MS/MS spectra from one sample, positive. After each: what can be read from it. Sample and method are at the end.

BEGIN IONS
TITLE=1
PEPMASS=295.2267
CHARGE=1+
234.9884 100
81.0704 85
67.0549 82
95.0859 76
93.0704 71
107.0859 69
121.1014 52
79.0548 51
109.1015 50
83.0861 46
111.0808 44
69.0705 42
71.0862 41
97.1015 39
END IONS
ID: Low-mass fragments fit 111.0808 C7H11O+, 109.1015 C8H13+, 107.0859 C8H11+, 97.1015 C7H13+, 95.0859 C7H11+, 93.0704 C7H9+, 83.0861 C6H11+, 81.0704 C6H9+, 79.0548 C6H7+, 71.0862 C5H11+, 69.0705 C5H9+, 67.0549 C5H7+. No confident formula. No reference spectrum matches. Retention time: 246 s.

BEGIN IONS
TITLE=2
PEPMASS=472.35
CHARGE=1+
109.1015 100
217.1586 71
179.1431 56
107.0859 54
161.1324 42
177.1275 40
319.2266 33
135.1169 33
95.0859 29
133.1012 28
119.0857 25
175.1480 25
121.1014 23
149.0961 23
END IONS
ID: Best ion formula, uncertain: C30H47O4+. The selected precursor is its M+1 isotope peak. (p = 0.77). Retention time: 246 s.

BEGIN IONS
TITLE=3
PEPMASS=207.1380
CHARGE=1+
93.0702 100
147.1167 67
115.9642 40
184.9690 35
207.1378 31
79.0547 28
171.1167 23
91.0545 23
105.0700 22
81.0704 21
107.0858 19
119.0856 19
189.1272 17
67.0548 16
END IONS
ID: Low-mass fragments fit 119.0856 C9H11+, 107.0858 C8H11+, 105.0700 C8H9+, 93.0702 C7H9+, 91.0545 C7H7+, 81.0704 C6H9+, 79.0547 C6H7+, 67.0548 C5H7+. No confident formula. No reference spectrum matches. Retention time: 246 s.

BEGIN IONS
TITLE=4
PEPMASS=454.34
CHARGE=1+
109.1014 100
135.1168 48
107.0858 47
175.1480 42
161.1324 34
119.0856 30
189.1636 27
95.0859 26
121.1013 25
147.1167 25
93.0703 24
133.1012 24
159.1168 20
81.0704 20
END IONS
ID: Composition C30H45O3+; not identified further. The selected precursor is its M+1 isotope peak. (p = 0.94). Retention time: 246 s.

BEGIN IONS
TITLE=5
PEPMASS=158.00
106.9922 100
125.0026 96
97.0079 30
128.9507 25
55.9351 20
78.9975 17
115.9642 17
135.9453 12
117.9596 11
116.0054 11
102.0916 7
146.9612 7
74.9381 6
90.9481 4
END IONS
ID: Reads as inorganic or metal-containing ion. A better scan would help confirm this. (p = 0.78). Retention time: 247 s.

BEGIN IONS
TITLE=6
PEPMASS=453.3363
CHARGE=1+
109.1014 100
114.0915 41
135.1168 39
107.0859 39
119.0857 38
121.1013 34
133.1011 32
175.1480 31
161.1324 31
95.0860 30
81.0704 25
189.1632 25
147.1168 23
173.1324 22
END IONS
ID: Low-mass fragments fit 173.1324 C13H17+, 161.1324 C12H17+, 119.0857 C9H11+, 114.0915 C6H12NO+, 109.1014 C8H13+, 107.0859 C8H11+, 95.0860 C7H11+, 81.0704 C6H9+. No confident formula. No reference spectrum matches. Retention time: 248 s.

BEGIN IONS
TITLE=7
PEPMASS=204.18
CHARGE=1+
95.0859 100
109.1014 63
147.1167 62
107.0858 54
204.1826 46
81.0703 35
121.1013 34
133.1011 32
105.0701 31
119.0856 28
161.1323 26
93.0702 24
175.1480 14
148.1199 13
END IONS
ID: No confident formula. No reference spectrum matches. Retention time: 248 s.

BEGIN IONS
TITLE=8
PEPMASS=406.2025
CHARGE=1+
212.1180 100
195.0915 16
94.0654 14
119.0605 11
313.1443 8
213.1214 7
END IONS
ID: Low-mass fragments fit 119.0605 C7H7N2+, 94.0654 C6H8N+. No confident formula. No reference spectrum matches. Retention time: 248 s.

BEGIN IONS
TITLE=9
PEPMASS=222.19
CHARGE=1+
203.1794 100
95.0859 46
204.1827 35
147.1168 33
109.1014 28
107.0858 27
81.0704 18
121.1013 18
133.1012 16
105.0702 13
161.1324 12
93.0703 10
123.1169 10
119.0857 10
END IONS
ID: No confident formula. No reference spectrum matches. Retention time: 249 s.

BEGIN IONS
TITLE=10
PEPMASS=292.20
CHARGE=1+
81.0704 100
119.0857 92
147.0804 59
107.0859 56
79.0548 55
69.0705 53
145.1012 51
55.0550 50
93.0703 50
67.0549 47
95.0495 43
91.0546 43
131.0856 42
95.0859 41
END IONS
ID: Low-mass fragments fit 145.1012 C11H13+, 107.0859 C8H11+, 95.0859 C7H11+, 95.0495 C6H7O+, 93.0703 C7H9+, 91.0546 C7H7+, 81.0704 C6H9+, 79.0548 C6H7+, 69.0705 C5H9+, 67.0549 C5H7+, 55.0550 C4H7+. No confident formula. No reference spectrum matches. Retention time: 249 s.

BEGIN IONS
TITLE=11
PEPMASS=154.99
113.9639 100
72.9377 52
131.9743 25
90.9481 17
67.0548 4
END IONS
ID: Reads as inorganic or metal-containing ion. (p = 0.80). Retention time: 250 s.

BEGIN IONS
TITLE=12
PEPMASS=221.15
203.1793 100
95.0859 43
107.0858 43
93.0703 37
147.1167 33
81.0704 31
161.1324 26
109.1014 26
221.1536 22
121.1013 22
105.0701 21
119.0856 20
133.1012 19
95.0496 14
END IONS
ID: Low-mass fragments fit 109.1014 C8H13+, 95.0859 C7H11+, 81.0704 C6H9+. No confident formula. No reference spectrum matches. Retention time: 251 s.

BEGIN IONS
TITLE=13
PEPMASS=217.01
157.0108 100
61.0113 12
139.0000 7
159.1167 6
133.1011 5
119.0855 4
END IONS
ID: No confident formula. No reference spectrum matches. Retention time: 252 s.

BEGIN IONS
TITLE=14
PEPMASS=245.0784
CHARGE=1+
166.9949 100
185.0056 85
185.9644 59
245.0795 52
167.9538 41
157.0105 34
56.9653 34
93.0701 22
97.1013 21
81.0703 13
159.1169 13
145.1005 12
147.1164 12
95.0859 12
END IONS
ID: Low-mass fragments fit 95.0859 C7H11+, 93.0701 C7H9+, 81.0703 C6H9+. No confident formula. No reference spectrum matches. Retention time: 252 s.

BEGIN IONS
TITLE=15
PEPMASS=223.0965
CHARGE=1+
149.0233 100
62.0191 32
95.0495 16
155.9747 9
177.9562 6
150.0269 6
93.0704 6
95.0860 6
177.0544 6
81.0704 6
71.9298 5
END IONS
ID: Low-mass fragments fit 95.0860 C7H11+, 95.0495 C6H7O+, 93.0704 C7H9+, 81.0704 C6H9+. No confident formula. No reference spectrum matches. Retention time: 252 s.

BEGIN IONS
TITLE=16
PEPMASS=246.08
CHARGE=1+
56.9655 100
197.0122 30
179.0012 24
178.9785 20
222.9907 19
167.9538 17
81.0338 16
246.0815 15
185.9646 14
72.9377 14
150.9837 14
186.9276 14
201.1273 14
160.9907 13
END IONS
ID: Low-mass fragments fit 81.0338 C5H5O+. No confident formula. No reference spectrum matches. Retention time: 253 s.

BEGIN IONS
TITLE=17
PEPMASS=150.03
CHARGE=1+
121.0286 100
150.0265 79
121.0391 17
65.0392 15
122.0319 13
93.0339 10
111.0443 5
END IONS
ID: Low-mass fragments fit 93.0339 C6H5O+. No confident formula. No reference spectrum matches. Retention time: 253 s.

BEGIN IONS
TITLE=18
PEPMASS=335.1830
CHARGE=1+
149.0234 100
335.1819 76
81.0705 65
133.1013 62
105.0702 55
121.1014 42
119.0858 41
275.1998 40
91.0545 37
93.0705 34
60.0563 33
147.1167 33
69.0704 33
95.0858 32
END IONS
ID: Low-mass fragments fit 119.0858 C9H11+, 105.0702 C8H9+, 95.0858 C7H11+, 93.0705 C7H9+, 91.0545 C7H7+, 81.0705 C6H9+, 69.0704 C5H9+. No confident formula. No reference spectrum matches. Retention time: 254 s.

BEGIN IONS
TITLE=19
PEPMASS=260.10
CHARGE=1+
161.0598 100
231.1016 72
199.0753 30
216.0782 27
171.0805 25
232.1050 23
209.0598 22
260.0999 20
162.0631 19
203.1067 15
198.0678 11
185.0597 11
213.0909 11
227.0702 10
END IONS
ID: [M+H]+ of C15H14O4; best candidate, uncertain: Yangonin, COc1ccc(C=Cc2cc(OC)cc(=O)o2)cc1. The selected precursor is its M+1 isotope peak. (p = 0.57). Retention time: 254 s.

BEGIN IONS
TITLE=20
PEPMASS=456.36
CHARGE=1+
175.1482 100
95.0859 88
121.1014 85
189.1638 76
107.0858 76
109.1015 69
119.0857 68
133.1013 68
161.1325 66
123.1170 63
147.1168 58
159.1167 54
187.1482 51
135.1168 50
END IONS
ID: Low-mass fragments fit 161.1325 C12H17+, 159.1167 C12H15+, 123.1170 C9H15+, 119.0857 C9H11+, 109.1015 C8H13+, 107.0858 C8H11+, 95.0859 C7H11+. No confident formula. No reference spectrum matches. Retention time: 257 s.

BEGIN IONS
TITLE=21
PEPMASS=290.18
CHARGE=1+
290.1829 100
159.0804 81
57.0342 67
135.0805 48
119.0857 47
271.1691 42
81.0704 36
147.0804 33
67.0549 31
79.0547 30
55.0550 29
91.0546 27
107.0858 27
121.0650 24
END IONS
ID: Low-mass fragments fit 81.0704 C6H9+, 79.0547 C6H7+, 67.0549 C5H7+, 57.0342 C3H5O+, 55.0550 C4H7+. No confident formula. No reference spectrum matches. Retention time: 258 s.

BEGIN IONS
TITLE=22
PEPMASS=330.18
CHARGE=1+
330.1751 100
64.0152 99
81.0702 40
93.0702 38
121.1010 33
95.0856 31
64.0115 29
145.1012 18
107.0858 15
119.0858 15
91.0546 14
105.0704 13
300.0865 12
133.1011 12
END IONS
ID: Low-mass fragments fit 145.1012 C11H13+, 119.0858 C9H11+, 107.0858 C8H11+, 105.0704 C8H9+, 95.0856 C7H11+, 93.0702 C7H9+, 91.0546 C7H7+, 81.0702 C6H9+. No confident formula. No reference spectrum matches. Retention time: 259 s.

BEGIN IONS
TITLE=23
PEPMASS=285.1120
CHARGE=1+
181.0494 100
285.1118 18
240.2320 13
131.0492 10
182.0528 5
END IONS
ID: No confident formula. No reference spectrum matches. Retention time: 259 s.

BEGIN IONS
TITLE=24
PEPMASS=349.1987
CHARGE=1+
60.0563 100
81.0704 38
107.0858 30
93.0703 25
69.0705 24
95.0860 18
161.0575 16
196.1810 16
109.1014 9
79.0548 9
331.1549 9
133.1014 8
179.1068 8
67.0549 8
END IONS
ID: Low-mass fragments fit 109.1014 C8H13+, 107.0858 C8H11+, 95.0860 C7H11+, 93.0703 C7H9+, 81.0704 C6H9+, 79.0548 C6H7+, 69.0705 C5H9+, 67.0549 C5H7+. No confident formula. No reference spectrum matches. Retention time: 260 s.

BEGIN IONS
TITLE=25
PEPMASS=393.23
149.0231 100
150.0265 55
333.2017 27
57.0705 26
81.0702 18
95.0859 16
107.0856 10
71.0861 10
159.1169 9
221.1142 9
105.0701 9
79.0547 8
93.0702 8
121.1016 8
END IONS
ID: Low-mass fragments fit 159.1169 C12H15+, 107.0856 C8H11+, 105.0701 C8H9+, 95.0859 C7H11+, 93.0702 C7H9+, 81.0702 C6H9+, 79.0547 C6H7+, 71.0861 C5H11+, 57.0705 C4H9+. No confident formula. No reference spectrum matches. Retention time: 261 s.

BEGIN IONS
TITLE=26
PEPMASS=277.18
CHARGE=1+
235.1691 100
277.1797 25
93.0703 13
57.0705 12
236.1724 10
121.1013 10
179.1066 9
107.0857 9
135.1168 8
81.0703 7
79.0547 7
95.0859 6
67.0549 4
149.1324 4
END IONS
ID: Low-mass fragments fit 107.0857 C8H11+, 95.0859 C7H11+, 93.0703 C7H9+, 81.0703 C6H9+, 79.0547 C6H7+, 57.0705 C4H9+. No confident formula. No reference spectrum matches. Retention time: 262 s.

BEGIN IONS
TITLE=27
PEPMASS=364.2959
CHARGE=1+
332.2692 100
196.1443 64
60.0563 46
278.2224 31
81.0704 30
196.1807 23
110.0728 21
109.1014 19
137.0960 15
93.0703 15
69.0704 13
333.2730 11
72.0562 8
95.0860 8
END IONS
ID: Low-mass fragments fit 109.1014 C8H13+, 95.0860 C7H11+, 93.0703 C7H9+, 81.0704 C6H9+, 69.0704 C5H9+. No confident formula. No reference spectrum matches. Retention time: 262 s.

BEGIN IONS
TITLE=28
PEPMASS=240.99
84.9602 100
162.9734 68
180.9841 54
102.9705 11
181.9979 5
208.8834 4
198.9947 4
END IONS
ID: Reads as inorganic or metal-containing ion. (p = 0.80). Retention time: 262 s.

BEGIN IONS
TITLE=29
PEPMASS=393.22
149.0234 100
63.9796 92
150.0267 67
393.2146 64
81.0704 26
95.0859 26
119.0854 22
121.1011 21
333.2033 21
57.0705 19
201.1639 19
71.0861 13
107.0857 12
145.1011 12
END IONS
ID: Low-mass fragments fit 145.1011 C11H13+, 119.0854 C9H11+, 107.0857 C8H11+, 95.0859 C7H11+, 81.0704 C6H9+, 71.0861 C5H11+, 57.0705 C4H9+. No confident formula. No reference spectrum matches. Retention time: 264 s.

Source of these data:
Organism: Euphorbiaceae
Instrument: Q-Exactive Plus
Preparation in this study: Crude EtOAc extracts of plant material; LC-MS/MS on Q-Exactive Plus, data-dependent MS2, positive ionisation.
Method: Q-Exactive Plus, ddMS2, positive mode
Material: plant crude extract
Extract: ethyl acetate
Setting: New Caledonia
Title: New Caledonian Euphorbiaceae part2
Repository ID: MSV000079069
